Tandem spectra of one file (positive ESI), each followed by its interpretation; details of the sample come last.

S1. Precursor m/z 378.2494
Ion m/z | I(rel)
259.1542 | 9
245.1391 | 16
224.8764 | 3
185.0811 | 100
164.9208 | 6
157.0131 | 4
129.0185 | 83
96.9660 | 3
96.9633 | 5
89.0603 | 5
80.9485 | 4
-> Likely Tributyl citrate, CCCCOC(=O)CC(O)(CC(=O)OCCCC)C(=O)OCCCC (C18H32O7, [M+NH4]+). Likely class: Carboxylic acids and derivatives. tR 1.9 min. Energy setting: 27.5.
Chance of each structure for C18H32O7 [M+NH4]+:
  Tributyl citrate, CCCCOC(=O)CC(O)(CC(=O)OCCCC)C(=O)OCCCC, p=0.73
  tris(2-methylpropyl) 2-hydroxypropane-1,2,3-tricarboxylate, CC(C)COC(=O)CC(O)(CC(=O)OCC(C)C)C(=O)OCC(C)C, p=0.05
  dibutyl 2-(1-butylperoxyethenyl)-2-hydroxybutanedioate, C=C(OOCCCC)C(O)(CC(=O)OCCCC)C(=O)OCCCC, p=0.03
  other, p=0.19
Fragment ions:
  89.0603 C4H9O2+
  129.0185 C5H5O4+
  157.0131 C6H5O5+
  185.0811 C9H13O4+ (loss of C9H23NO3)
  245.1391 C12H21O5+ (loss of C6H15NO2)

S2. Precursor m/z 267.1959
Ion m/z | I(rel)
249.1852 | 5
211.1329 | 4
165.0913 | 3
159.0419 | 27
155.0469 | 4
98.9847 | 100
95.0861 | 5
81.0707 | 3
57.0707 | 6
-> The ion is C16H27O3+. Some main peaks are unassigned, so the spectrum may be mixed. The spectrum may be mixed. tR 1.9 min. Energy setting: 27.5.

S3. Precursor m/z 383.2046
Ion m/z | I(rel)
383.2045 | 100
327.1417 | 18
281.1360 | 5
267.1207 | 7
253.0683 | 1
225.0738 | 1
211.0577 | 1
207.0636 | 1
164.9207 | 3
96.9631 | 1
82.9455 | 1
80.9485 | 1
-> The ion is C18H32NaO7+. tR 1.9 min. Energy setting: 27.5.

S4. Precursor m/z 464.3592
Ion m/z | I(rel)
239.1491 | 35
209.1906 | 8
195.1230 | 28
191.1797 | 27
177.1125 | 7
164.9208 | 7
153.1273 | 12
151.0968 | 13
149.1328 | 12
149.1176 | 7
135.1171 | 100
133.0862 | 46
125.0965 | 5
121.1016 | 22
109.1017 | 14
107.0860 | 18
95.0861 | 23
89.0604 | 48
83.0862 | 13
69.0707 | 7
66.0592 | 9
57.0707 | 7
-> Tentative composition C24H50NO7+. This spectrum alone may not be enough to confirm it. tR 1.9 min. Energy setting: 27.5.
Chance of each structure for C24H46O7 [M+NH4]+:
  Tetraethylene glycol di(2-ethylhexanoate), CCCCC(CC)C(=O)OCCOCCOCCOCCOC(=O)C(CC)CCCC, p=0.48
  2-[2-[2-(2-octanoyloxyethoxy)ethoxy]ethoxy]ethyl octanoate, CCCCCCCC(=O)OCCOCCOCCOCCOC(=O)CCCCCCC, p=0.03
  other, p=0.49
Fragment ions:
  57.0707 C4H9+
  69.0707 C5H9+
  83.0862 C6H11+
  95.0861 C7H11+
  107.0860 C8H11+
  109.1017 C8H13+
  125.0965 C8H13O+
  149.1176 C7H17O3+
  149.1328 C11H17+
  151.0968 C6H15O4+
  153.1273 C10H17O+
  191.1797 C14H23+
  195.1230 C8H19O5+
  209.1906 C14H25O+
  239.1491 C10H23O6+

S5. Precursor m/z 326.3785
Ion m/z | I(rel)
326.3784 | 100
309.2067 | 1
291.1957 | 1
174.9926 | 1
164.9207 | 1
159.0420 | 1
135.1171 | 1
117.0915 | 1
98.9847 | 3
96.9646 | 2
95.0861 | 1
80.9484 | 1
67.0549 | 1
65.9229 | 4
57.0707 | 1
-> Tentative composition C22H48N+. This scan alone may not settle the call. tR 1.9 min. Energy setting: 27.5.

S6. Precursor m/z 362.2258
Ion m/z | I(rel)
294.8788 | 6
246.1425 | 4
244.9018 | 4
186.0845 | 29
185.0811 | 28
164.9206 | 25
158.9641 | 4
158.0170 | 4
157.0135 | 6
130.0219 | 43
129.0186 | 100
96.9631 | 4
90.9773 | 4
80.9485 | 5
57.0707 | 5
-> Likely Tributyl citrate, CCCCOC(=O)CC(O)(CC(=O)OCCCC)C(=O)OCCCC (C18H32O7, [M+H]+). Likely class: Carboxylic acids and derivatives. What was isolated is the M+1 isotope of that ion. tR 1.9 min. Energy setting: 27.5.

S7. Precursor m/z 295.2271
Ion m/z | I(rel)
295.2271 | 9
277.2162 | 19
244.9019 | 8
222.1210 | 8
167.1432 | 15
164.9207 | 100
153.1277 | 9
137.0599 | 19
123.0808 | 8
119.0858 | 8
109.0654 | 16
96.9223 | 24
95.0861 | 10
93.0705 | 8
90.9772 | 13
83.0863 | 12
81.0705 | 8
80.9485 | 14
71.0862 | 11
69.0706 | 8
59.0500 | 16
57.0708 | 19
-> Ion C18H31O3+, likely [M+H]+ of C18H30O3; structure open. Some main peaks are unassigned, so the spectrum may be mixed. tR 1.9 min. Energy setting: 27.5.

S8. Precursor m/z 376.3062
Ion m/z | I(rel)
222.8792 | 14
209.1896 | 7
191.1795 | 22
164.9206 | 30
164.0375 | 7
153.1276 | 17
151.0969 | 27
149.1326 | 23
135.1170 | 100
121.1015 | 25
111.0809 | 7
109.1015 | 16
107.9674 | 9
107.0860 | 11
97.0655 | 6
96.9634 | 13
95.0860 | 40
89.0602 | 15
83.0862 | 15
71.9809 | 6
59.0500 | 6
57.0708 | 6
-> Tentative composition C20H42NO5+. tR 1.9 min. Energy setting: 27.5.
Fragment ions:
  57.0708 C4H9+
  59.0500 C3H7O+
  83.0862 C6H11+
  95.0860 C7H11+
  97.0655 C6H9O+
  107.0860 C8H11+
  109.1015 C8H13+
  111.0809 C7H11O+
  149.1326 C11H17+
  151.0969 C6H15O4+
  153.1276 C10H17O+
  191.1795 C14H23+ (loss of C6H19NO5)

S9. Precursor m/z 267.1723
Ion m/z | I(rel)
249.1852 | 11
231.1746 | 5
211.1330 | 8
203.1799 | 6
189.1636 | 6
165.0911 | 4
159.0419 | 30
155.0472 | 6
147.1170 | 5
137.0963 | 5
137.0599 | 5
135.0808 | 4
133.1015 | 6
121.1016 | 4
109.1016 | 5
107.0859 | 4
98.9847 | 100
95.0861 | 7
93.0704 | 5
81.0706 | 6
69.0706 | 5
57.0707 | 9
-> Tentatively Tributyl phosphate, CCCCOP(=O)(OCCCC)OCCCC (C12H27O4P, [M+H]+). Likely class: Organic phosphoric acids and derivatives. The spectrum may be mixed. tR 1.9 min. Energy setting: 27.5.
Chance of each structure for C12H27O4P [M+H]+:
  Tributyl phosphate, CCCCOP(=O)(OCCCC)OCCCC, p=0.58
  other, p=0.42
Fragment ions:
  57.0707 C4H9+
  69.0706 C5H9+ (loss of C7H19O4P)
  81.0706 C6H9+ (loss of C6H19O4P)
  93.0704 C7H9+ (loss of C5H19O4P)
  95.0861 C7H11+ (loss of C5H17O4P)
  98.9847 H4O4P+ (loss of C12H24)
  107.0859 C8H11+ (loss of C4H17O4P)
  109.1016 C8H13+ (loss of C4H15O4P)
  133.1015 C10H13+ (loss of C2H15O4P)
  135.0808 C9H11O+ (loss of C3H17O3P)
  137.0963 C9H13O+ (loss of C3H15O3P)
  147.1170 C11H15+ (loss of CH13O4P)
  155.0472 C4H12O4P+ (loss of C8H16)

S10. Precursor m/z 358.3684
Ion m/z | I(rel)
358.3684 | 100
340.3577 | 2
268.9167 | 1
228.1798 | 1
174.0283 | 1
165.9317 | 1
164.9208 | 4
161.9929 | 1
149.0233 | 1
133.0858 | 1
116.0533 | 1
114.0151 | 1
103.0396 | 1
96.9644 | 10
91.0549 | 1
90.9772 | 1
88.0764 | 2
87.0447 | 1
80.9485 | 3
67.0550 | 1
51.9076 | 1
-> The ion is C22H48NO2+. This scan alone may not settle the call. The spectrum may be mixed. tR 1.9 min. Energy setting: 27.5.

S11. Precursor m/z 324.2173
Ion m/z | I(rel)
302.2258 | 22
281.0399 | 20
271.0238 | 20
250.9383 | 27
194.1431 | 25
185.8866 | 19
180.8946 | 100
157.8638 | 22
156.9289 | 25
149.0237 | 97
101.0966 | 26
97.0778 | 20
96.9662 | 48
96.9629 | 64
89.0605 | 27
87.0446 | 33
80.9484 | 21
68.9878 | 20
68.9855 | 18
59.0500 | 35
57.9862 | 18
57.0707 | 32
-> Tentative composition C18H30NO4+. Some main peaks are unassigned, so the spectrum may be mixed. tR 1.9 min. Energy setting: 27.5.

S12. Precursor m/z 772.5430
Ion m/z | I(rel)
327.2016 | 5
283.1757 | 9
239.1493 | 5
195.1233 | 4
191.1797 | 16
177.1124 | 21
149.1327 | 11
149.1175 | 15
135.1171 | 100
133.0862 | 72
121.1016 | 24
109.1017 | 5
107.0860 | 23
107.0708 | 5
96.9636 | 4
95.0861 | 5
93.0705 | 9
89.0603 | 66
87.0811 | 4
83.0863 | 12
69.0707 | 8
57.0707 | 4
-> Tentative composition C38H78NO14+. This spectrum alone may not be enough to confirm it. tR 1.9 min. Energy setting: 27.5.
Fragment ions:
  57.0707 C4H9+
  69.0707 C5H9+
  83.0863 C6H11+
  89.0603 C4H9O2+
  93.0705 C7H9+
  95.0861 C7H11+
  107.0708 C4H11O3+
  107.0860 C8H11+
  109.1017 C8H13+
  133.0862 C6H13O3+
  149.1175 C7H17O3+
  149.1327 C11H17+
  177.1124 C8H17O4+
  191.1797 C14H23+
  239.1493 C10H23O6+
  283.1757 C12H27O7+

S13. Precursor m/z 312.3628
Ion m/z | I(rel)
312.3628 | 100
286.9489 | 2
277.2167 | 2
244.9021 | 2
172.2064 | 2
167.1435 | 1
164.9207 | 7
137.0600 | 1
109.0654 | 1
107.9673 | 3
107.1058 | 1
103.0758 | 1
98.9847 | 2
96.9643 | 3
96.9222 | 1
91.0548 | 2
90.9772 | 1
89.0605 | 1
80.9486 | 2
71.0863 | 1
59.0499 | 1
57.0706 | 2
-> Tentative composition C21H46N+. This spectrum alone may not be enough to confirm it. tR 2.0 min. Energy setting: 27.5.

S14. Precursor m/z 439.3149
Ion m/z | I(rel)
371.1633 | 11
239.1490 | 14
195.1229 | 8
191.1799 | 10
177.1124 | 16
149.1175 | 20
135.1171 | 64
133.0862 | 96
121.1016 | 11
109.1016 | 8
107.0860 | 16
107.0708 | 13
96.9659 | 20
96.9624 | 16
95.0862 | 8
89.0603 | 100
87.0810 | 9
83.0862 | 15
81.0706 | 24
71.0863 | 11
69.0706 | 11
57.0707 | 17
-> Tentative composition C22H44N2NaO5+. This ion alone may not settle the call. tR 2.0 min. Energy setting: 27.5.
Fragment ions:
  57.0707 C4H9+
  69.0706 C5H9+
  71.0863 C5H11+
  81.0706 C6H9+
  83.0862 C6H11+
  87.0810 C5H11O+
  95.0862 C7H11+
  107.0708 C4H11O3+
  107.0860 C8H11+
  109.1016 C8H13+
  149.1175 C7H17O3+
  191.1799 C14H23+
  195.1229 C8H19O5+

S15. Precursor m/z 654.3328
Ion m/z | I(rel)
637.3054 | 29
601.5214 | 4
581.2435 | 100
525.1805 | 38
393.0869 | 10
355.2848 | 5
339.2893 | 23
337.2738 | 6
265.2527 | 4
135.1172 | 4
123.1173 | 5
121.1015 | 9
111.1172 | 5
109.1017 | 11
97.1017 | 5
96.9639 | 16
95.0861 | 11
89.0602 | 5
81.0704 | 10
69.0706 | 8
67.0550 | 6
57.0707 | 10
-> Tentative composition C33H54NO8P2+. This spectrum alone may not be enough to confirm it. tR 2.0 min. Energy setting: 27.5.

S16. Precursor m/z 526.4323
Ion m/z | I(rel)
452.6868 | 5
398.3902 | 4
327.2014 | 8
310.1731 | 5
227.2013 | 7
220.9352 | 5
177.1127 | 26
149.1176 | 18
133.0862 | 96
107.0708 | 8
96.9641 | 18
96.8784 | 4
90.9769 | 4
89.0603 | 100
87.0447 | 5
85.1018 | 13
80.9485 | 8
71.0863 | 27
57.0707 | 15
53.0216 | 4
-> [M+NH4]+ of C27H56O8; a weak lead is CCCCCCCCCCCCCOCCOCCOCCOCCOCCOCCOCCO or something close to it. Likely class: Organooxygen compounds. tR 2.0 min. Energy setting: 27.5.
Chance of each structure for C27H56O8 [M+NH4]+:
  CCCCCCCCCCCCCOCCOCCOCCOCCOCCOCCOCCO, p=0.68
  CC(C)CCCCCCCCCCOCCOCCOCCOCCOCCOCCOCCO, p=0.04
  other, p=0.28
Fragment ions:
  57.0707 C4H9+
  71.0863 C5H11+
  85.1018 C6H13+
  87.0447 C4H7O2+
  107.0708 C4H11O3+
  149.1176 C7H17O3+
  227.2013 C14H27O2+

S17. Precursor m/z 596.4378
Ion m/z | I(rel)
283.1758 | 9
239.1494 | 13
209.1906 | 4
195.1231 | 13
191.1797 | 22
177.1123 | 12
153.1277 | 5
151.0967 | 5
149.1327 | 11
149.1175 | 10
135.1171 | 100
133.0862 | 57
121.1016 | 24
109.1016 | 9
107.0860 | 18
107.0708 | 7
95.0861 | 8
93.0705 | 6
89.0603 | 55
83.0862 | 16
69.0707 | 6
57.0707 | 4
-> Tentative composition C30H62NO10+. tR 2.0 min. Energy setting: 27.5.
Fragment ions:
  57.0707 C4H9+
  69.0707 C5H9+
  83.0862 C6H11+
  89.0603 C4H9O2+
  93.0705 C7H9+
  95.0861 C7H11+
  107.0708 C4H11O3+
  107.0860 C8H11+
  109.1016 C8H13+
  133.0862 C6H13O3+
  149.1175 C7H17O3+
  149.1327 C11H17+
  151.0967 C6H15O4+
  153.1277 C10H17O+
  177.1123 C8H17O4+
  191.1797 C14H23+
  195.1231 C8H19O5+
  239.1494 C10H23O6+
  283.1758 C12H27O7+

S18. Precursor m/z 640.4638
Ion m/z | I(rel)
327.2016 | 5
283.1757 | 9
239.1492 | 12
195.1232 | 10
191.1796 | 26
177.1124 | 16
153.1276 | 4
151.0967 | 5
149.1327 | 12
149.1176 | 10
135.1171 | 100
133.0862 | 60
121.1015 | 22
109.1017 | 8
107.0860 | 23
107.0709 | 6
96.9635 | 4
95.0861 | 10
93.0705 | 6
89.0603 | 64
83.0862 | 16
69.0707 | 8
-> Tentative composition C32H66NO11+. This spectrum alone may not be enough to confirm it. tR 2.0 min. Energy setting: 27.5.
Fragment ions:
  69.0707 C5H9+
  83.0862 C6H11+
  89.0603 C4H9O2+
  93.0705 C7H9+
  95.0861 C7H11+
  107.0709 C4H11O3+
  107.0860 C8H11+
  109.1017 C8H13+
  133.0862 C6H13O3+
  149.1176 C7H17O3+
  149.1327 C11H17+
  151.0967 C6H15O4+
  153.1276 C10H17O+
  177.1124 C8H17O4+
  191.1796 C14H23+
  195.1232 C8H19O5+
  239.1492 C10H23O6+
  283.1757 C12H27O7+

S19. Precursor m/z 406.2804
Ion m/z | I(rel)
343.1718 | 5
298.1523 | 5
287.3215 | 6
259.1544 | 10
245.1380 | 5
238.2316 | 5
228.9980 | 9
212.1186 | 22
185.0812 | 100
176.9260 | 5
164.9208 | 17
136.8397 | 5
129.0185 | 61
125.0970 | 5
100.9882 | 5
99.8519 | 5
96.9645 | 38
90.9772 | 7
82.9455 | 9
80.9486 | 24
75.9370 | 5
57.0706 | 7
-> Ion C20H40NO7+, likely [M+NH4]+ of C20H36O7; structure open. This scan alone may not settle the call. tR 2.0 min. Energy setting: 27.5.
Chance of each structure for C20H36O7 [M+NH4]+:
  CCCCCCOC(=O)C(O)(CC(=O)OCCCC)CC(=O)OCCCC, p=0.16
  CCCCCCOC(=O)CC(O)(CC(=O)OCCCC)C(=O)OCCCC (in silico), p=0.09
  other, p=0.75
Fragment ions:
  57.0706 C4H9+
  100.9882 C3HO4+
  125.0970 C8H13O+
  129.0185 C5H5O4+
  185.0812 C9H13O4+
  259.1544 C13H23O5+ (loss of C7H17NO2)

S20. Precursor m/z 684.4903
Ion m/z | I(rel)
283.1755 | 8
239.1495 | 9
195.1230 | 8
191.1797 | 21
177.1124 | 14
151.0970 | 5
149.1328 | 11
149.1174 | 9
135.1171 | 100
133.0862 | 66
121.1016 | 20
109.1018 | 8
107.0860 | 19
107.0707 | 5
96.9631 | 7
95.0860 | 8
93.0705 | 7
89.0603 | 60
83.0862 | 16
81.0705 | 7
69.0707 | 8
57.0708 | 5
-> Ion C34H70NO12+, likely [M+NH4]+ of C34H66O12; structure open. tR 2.0 min. Energy setting: 27.5.
Chance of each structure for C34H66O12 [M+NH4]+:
  CC(C)CC(C)(C#CC(C)(CC(C)C)OCCOCCOCCOCCOCCO)OCCOCCOCCOCCOCCO, p=0.35
  other, p=0.65
Fragment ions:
  57.0708 C4H9+
  69.0707 C5H9+
  81.0705 C6H9+
  83.0862 C6H11+
  89.0603 C4H9O2+
  93.0705 C7H9+
  95.0860 C7H11+
  107.0707 C4H11O3+
  107.0860 C8H11+
  109.1018 C8H13+
  133.0862 C6H13O3+
  149.1174 C7H17O3+
  149.1328 C11H17+
  151.0970 C6H15O4+
  177.1124 C8H17O4+
  191.1797 C14H23+
  195.1230 C8H19O5+
  239.1495 C10H23O6+

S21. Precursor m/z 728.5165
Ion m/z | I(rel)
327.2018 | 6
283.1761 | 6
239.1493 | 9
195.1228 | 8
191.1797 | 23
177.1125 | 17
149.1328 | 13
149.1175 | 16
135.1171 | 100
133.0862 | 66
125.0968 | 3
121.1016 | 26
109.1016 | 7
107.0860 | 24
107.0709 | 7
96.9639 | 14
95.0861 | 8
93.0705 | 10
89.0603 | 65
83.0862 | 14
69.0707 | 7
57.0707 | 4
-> Tentative composition C36H74NO13+. This spectrum alone may not be enough to confirm it. tR 2.0 min. Energy setting: 27.5.
Chance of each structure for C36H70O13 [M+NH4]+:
  CCCCCCCCCC(=O)OCCOCCOCCOCCOCCOCCOCCOCCOCCOCCOC(=O)CCCCC, p=0.12
  CCCCC(CC)C(=O)OCCOCCOCCOCCOCCOCCOCCOCCOCCOCCOC(=O)C(CC)CCCC, p=0.08
  CCCCCCCC(=O)OCCOCCOCCOCCOCCOCCOCCOCCOCCOCCOC(=O)C(CC)CCCC, p=0.04
  other, p=0.76
Fragment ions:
  57.0707 C4H9+
  69.0707 C5H9+
  83.0862 C6H11+
  89.0603 C4H9O2+
  93.0705 C7H9+
  95.0861 C7H11+
  107.0709 C4H11O3+
  107.0860 C8H11+
  109.1016 C8H13+
  133.0862 C6H13O3+
  149.1175 C7H17O3+
  149.1328 C11H17+
  177.1125 C8H17O4+
  191.1797 C14H23+
  195.1228 C8H19O5+
  239.1493 C10H23O6+
  283.1761 C12H27O7+
  327.2018 C14H31O8+

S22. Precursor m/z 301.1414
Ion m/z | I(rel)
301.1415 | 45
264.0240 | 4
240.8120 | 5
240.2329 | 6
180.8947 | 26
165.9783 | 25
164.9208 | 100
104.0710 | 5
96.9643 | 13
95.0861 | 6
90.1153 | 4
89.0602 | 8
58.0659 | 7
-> The ion is C16H22NaO4+. This ion alone may not settle the call. tR 2.0 min. Energy setting: 27.5.

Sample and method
Organism or sample type: Homo sapiens
Mass spectrometer: Thermo Q Exactive Orbitrap
Preparation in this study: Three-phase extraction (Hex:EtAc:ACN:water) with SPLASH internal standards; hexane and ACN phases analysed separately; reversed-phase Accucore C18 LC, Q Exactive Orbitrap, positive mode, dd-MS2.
Clinical group: healthy
Material: adipose tissue
Extract: hexane phase (neutral lipids)
Run details: chromatography: Reversed phase; Thermo Accucore C18 (150 x 2.1mm,2.6um); sample source: Abdominal WAT
Dataset: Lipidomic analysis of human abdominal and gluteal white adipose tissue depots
